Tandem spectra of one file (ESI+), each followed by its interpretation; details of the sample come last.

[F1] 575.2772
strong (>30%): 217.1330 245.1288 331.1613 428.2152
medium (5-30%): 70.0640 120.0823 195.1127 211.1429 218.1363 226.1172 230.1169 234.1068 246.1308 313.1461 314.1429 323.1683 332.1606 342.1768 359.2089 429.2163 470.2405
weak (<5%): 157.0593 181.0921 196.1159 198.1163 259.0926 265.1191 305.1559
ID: [M+H]+ of C27H38N6O8; probably NC(=O)CCC(NC(=O)C1CCCN1C(=O)C1CCCN1C(=O)C(N)Cc1ccccc1)C(=O)NC(CO)C(=O)O or a near isomer. Class: Polypeptides. Retention 134 s.
Fragment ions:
  70.0640: C4H8N+
  120.0823: C8H10N+
  181.0921: C4H13N4O4+
  195.1127: C10H15N2O2+
  211.1429: C11H19N2O2+
  217.1330: C13H17N2O+
  230.1169: C14H16NO2+
  234.1068: C8H16N3O5+
  245.1288: C14H17N2O2+
  342.1768: C14H24N5O5+
  470.2405: C24H32N5O5+
Structure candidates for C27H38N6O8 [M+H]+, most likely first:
  73% NC(=O)CCC(NC(=O)C1CCCN1C(=O)C1CCCN1C(=O)C(N)Cc1ccccc1)C(=O)NC(CO)C(=O)O
  27% something else

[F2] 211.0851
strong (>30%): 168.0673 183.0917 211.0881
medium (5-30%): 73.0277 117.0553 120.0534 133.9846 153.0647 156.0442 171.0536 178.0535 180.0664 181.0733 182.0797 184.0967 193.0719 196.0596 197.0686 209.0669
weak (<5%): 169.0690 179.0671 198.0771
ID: [M+H]+ of C13H10N2O, probably Pyocyanin, C[n+]1c2ccccc2nc2c([O-])cccc21. Class: Diazanaphthalenes. Retention 96 s.
Fragment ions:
  156.0442: C10H6NO+ (loss of C3H5N)
  171.0536: C10H7N2O+ (loss of C3H4)
  183.0917: C12H11N2+ (loss of CO)
  197.0686: C12H9N2O+ (loss of CH2)
  211.0881: precursor
Structure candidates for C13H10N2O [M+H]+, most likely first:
  85% Pyocyanin, C[n+]1c2ccccc2nc2c([O-])cccc21
  15% something else

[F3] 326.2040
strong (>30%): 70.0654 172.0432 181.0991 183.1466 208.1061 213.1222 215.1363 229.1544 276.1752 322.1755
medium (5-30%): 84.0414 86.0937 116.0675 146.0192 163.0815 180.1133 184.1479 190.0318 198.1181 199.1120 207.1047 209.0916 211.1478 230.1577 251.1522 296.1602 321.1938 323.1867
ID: Ion formula probably C11H28N5O6+. May be an in-source fragment. Retention 124 s.
Fragment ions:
  70.0654: C4H8N+
  146.0192: C3H4N3O4+
  163.0815: C4H11N4O3+
  180.1133: C9H14N3O+
  181.0991: C9H13N2O2+
  213.1222: C10H17N2O3+

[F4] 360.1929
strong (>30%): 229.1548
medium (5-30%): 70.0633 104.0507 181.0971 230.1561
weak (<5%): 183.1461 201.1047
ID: Likely formula C16H29N3O4S ([M+H]+, ion C16H30N3O4S+). Retention 136 s.
Fragment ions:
  70.0633: C4H8N+
  104.0507: C7H6N+
  181.0971: C9H13N2O2+
  229.1548: C11H21N2O3+
Structure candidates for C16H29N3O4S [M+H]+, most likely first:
  26% Met-Pro-Ile, CCC(C)C(NC(=O)C1CCCN1C(=O)C(N)CCSC)C(=O)O
  21% Met-Pro-Leu, CSCCC(N)C(=O)N1CCCC1C(=O)NC(CC(C)C)C(=O)O
  53% something else

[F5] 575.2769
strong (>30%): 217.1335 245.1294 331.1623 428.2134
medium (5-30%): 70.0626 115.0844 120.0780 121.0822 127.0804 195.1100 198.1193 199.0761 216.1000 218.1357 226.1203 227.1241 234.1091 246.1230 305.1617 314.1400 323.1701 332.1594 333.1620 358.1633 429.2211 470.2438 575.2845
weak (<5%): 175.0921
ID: [M+H]+ of C27H38N6O8; probably NC(=O)CCC(NC(=O)C1CCCN1C(=O)C1CCCN1C(=O)C(N)Cc1ccccc1)C(=O)NC(CO)C(=O)O or a near isomer. Class: Polypeptides. Retention 136 s.
Fragment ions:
  195.1100: C5H15N4O4+
  199.0761: C13H11O2+
  217.1335: C13H17N2O+
  234.1091: C8H16N3O5+
  245.1294: C14H17N2O2+
  246.1230: C13H16N3O2+
  470.2438: C24H32N5O5+
  575.2845: precursor
Structure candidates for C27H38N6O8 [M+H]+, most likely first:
  74% NC(=O)CCC(NC(=O)C1CCCN1C(=O)C1CCCN1C(=O)C(N)Cc1ccccc1)C(=O)NC(CO)C(=O)O
  26% something else

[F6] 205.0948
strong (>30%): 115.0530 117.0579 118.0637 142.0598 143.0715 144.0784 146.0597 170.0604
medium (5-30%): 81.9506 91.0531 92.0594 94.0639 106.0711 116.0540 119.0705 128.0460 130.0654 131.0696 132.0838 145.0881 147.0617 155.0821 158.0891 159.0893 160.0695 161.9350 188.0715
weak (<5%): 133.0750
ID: [M+H]+ of C11H12N2O2, probably Tryptophan, NC(Cc1c[nH]c2ccccc12)C(=O)O. Class: Indoles and derivatives. Retention 90 s.
Fragment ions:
  91.0531: C7H7+
  94.0639: C6H8N+
  115.0530: C9H7+ (loss of C2H6N2O2)
  118.0637: C8H8N+ from *c1c[nH]c2ccccc12
  130.0654: C9H8N+ indolylmethyl (quinolinium)
  146.0597: C9H8NO+ (loss of C2H5NO)
  155.0821: C7H11N2O2+ (loss of C4H2)
  170.0604: C11H8NO+ (loss of H2O + NH3)
  188.0715: C11H10NO2+ (loss of NH3)
Structure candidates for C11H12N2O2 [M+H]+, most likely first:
  71% Tryptophan, NC(Cc1c[nH]c2ccccc12)C(=O)O
  29% something else

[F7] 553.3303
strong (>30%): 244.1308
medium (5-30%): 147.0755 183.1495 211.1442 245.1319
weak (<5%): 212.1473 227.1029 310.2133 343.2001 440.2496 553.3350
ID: [M+H]+ of C26H44N6O7; a weak lead is CC(C)CC(N)C(=O)N1CCCC1C(=O)NC(C(=O)N1CCCC1C(=O)NC(CCC(N)=O)C(=O)O)C(C)C or something close to it. Retention 132 s.
Fragment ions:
  147.0755: C5H11N2O3+
  183.1495: C10H19N2O+
  211.1442: C11H19N2O2+
  553.3350: precursor
Structure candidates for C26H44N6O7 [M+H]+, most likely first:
  54% CC(C)CC(N)C(=O)N1CCCC1C(=O)NC(C(=O)N1CCCC1C(=O)NC(CCC(N)=O)C(=O)O)C(C)C
  7% CCC(C)C(N)C(=O)N1CCCC1C(=O)NC(C(=O)N1CCCC1C(=O)NC(CCC(N)=O)C(=O)O)C(C)C (in silico)
  39% something else

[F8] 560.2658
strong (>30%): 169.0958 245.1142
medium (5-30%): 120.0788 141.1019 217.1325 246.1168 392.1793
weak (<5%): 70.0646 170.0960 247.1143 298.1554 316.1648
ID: [M+H]+ of C27H37N5O8; probably CC(N)C(=O)N1CCCC1C(=O)NC(Cc1ccccc1)C(=O)N1CCCC1C(=O)NC(CCC(=O)O)C(=O)O or a near isomer. Class: Polypeptides. Retention 138 s.
Fragment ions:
  141.1019: C7H13N2O+
  217.1325: C13H17N2O+
  245.1142: C10H17N2O5+
  298.1554: C17H20N3O2+
Structure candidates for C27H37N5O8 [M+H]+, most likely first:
  78% CC(N)C(=O)N1CCCC1C(=O)NC(Cc1ccccc1)C(=O)N1CCCC1C(=O)NC(CCC(=O)O)C(=O)O
  22% something else

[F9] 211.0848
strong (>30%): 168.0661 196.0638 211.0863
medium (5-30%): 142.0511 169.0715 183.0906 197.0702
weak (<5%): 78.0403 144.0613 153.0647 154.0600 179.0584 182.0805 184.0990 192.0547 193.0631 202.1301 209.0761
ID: [M+H]+ of C13H10N2O, probably Pyocyanin, C[n+]1c2ccccc2nc2c([O-])cccc21. Retention 102 s.

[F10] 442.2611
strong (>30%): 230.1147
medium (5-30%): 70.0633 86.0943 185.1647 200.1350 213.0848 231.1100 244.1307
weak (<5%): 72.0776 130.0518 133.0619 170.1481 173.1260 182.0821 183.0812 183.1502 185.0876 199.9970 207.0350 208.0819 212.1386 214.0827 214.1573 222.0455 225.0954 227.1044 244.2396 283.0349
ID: Likely formula C20H35N5O6 ([M+H]+, ion C20H36N5O6+). Retention 96 s.
Fragment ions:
  70.0633: C4H8N+
  182.0821: C9H12NO3+
  185.1647: C10H21N2O+
  230.1147: C9H16N3O4+
  244.1307: C10H18N3O4+
Structure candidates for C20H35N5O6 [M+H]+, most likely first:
  10% CCC(C)C(N)C(=O)NC(C(=O)N1CCCC1C(=O)NC(CC(N)=O)C(=O)O)C(C)C (in silico)
  5% CC(C)CC(N)C(=O)NC(C(=O)N1CCCC1C(=O)NC(CC(N)=O)C(=O)O)C(C)C (in silico)
  85% something else

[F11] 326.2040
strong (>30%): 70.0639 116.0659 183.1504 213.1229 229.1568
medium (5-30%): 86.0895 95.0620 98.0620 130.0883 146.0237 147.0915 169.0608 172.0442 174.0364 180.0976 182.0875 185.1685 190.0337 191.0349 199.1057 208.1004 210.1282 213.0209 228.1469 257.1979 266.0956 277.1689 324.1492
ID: Ion formula probably C11H28N5O6+. May be an in-source fragment. Retention 121 s.
Fragment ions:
  70.0639: C4H8N+
  95.0620: C5H7N2+
  147.0915: C9H11N2+
  169.0608: C7H9N2O3+
  180.0976: C5H14N3O4+
  183.1504: C10H19N2O+
  213.1229: C10H17N2O3+
  228.1469: C9H18N5O2+ (loss of C2H10O4)

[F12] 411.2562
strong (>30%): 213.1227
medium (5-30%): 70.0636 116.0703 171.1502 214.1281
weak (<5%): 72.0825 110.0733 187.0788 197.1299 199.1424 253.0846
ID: [M+H]+ of C20H34N4O5; probably CC(C)C(N)C(=O)NC(C(=O)N1CCCC1C(=O)N1CCCC1C(=O)O)C(C)C or a near isomer. Class: Polypeptides. Retention 117 s.
Fragment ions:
  70.0636: C4H8N+
  116.0703: C5H10NO2+
  171.1502: C9H19N2O+
  213.1227: C10H17N2O3+
Structure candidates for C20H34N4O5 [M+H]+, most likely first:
  74% CC(C)C(N)C(=O)NC(C(=O)N1CCCC1C(=O)N1CCCC1C(=O)O)C(C)C
  26% something else

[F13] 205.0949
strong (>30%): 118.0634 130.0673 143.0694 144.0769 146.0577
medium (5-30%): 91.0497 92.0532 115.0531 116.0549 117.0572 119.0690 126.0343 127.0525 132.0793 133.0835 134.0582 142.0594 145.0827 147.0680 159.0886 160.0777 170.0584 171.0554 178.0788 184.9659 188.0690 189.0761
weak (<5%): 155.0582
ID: [M+H]+ of C11H12N2O2; best candidate, uncertain: Tryptophan, NC(Cc1c[nH]c2ccccc12)C(=O)O. Some main peaks are unassigned, so the spectrum may be mixed. Retention 86 s.

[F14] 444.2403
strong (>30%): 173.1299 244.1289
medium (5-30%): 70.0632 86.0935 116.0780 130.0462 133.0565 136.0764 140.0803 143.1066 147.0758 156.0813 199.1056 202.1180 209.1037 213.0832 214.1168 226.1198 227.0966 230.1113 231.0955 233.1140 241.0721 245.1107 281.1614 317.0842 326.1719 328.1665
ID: Ion formula probably C25H34NO6+. The call may need more than this one scan. Retention 115 s.

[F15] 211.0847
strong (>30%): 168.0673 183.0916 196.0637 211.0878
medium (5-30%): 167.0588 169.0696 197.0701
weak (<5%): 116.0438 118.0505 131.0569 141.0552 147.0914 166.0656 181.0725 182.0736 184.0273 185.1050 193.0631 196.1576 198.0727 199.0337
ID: [M+H]+ of C13H10N2O, probably Pyocyanin, C[n+]1c2ccccc2nc2c([O-])cccc21. Retention 107 s.
Fragment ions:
  167.0588: C11H7N2+ (loss of C2H4O)
  183.0916: C12H11N2+ (loss of CO)
  197.0701: C12H9N2O+ (loss of CH2)
  211.0878: precursor
Structure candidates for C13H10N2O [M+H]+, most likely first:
  88% Pyocyanin, C[n+]1c2ccccc2nc2c([O-])cccc21
  12% something else

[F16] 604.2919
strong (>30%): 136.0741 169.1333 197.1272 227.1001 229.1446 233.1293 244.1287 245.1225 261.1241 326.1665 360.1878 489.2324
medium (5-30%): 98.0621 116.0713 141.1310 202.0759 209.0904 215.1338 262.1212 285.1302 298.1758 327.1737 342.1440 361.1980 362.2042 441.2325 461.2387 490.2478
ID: [M+H]+ of C29H41N5O9; a weak lead is beta-casochemotide-1, CC(C)C(NC(=O)C1CCCN1C(=O)C(N)Cc1ccc(O)cc1)C(=O)NC(CCC(=O)O)C(=O)N1CCCC1C(=O)O or something close to it. Class: Polypeptides. Retention 130 s.
Fragment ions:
  116.0713: C5H10NO2+
  169.1333: C9H17N2O+
  197.1272: C10H17N2O2+
  233.1293: C13H17N2O2+
  244.1287: C10H18N3O4+
  245.1225: C9H17N4O4+
  261.1241: C14H17N2O3+
  298.1758: C14H24N3O4+
  489.2324: C24H33N4O7+
Structure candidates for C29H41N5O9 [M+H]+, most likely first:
  70% beta-casochemotide-1, CC(C)C(NC(=O)C1CCCN1C(=O)C(N)Cc1ccc(O)cc1)C(=O)NC(CCC(=O)O)C(=O)N1CCCC1C(=O)O
  30% something else

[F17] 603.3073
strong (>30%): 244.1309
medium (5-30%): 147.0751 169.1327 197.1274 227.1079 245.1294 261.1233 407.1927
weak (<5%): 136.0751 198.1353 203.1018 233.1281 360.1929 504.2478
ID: [M+H]+ of C29H42N6O8; probably CC(C)C(N)C(=O)N1CCCC1C(=O)NC(Cc1ccc(O)cc1)C(=O)N1CCCC1C(=O)NC(CCC(N)=O)C(=O)O or a near isomer. Class: Polypeptides. Retention 123 s.
Fragment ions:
  169.1327: C9H17N2O+
  197.1274: C10H17N2O2+
  233.1281: C13H17N2O2+
  245.1294: C14H17N2O2+
  261.1233: C14H17N2O3+
Structure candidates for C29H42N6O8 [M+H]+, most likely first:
  77% CC(C)C(N)C(=O)N1CCCC1C(=O)NC(Cc1ccc(O)cc1)C(=O)N1CCCC1C(=O)NC(CCC(N)=O)C(=O)O
  23% something else

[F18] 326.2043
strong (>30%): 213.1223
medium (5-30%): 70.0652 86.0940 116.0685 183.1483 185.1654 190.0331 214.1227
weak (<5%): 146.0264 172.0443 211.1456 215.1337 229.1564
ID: [M+H]+ of C16H27N3O4; a weak lead is Ile-Pro-Pro, CCC(C)C(N)C(=O)N1CCCC1C(=O)N1CCCC1C(=O)O or something close to it. Retention 119 s.
Fragment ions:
  70.0652: C4H8N+
  183.1483: C10H19N2O+
  185.1654: C10H21N2O+
  213.1223: C10H17N2O3+
Structure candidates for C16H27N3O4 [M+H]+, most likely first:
  34% Ile-Pro-Pro, CCC(C)C(N)C(=O)N1CCCC1C(=O)N1CCCC1C(=O)O
  30% Leu-Pro-Pro, CC(C)CC(N)C(=O)N1CCCC1C(=O)N1CCCC1C(=O)O
  36% something else

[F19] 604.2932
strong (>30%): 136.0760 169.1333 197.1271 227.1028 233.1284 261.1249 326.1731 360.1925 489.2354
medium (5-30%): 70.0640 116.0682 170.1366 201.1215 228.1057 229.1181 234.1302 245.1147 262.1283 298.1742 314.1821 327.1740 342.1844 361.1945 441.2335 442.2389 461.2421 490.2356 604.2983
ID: [M+H]+ of C29H41N5O9; probably beta-casochemotide-1, CC(C)C(NC(=O)C1CCCN1C(=O)C(N)Cc1ccc(O)cc1)C(=O)NC(CCC(=O)O)C(=O)N1CCCC1C(=O)O or a near isomer. Class: Polypeptides. Retention 134 s.
Fragment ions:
  70.0640: C4H8N+
  136.0760: C8H10NO+
  169.1333: C9H17N2O+
  227.1028: C10H15N2O4+
  229.1181: C10H17N2O4+
  233.1284: C13H17N2O2+
  489.2354: C24H33N4O7+
  490.2356: C28H32N3O5+
  604.2983: precursor
Structure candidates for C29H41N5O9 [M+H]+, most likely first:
  74% beta-casochemotide-1, CC(C)C(NC(=O)C1CCCN1C(=O)C(N)Cc1ccc(O)cc1)C(=O)NC(CCC(=O)O)C(=O)N1CCCC1C(=O)O
  26% something else

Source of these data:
Species: Pseudomonas aeruginosa
MS platform: microTOF LC
Study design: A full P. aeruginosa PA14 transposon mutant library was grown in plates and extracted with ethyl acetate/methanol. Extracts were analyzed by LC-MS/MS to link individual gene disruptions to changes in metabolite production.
Strain: PA14
Genotype: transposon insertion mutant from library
Extract: ethyl acetate/methanol
Dataset: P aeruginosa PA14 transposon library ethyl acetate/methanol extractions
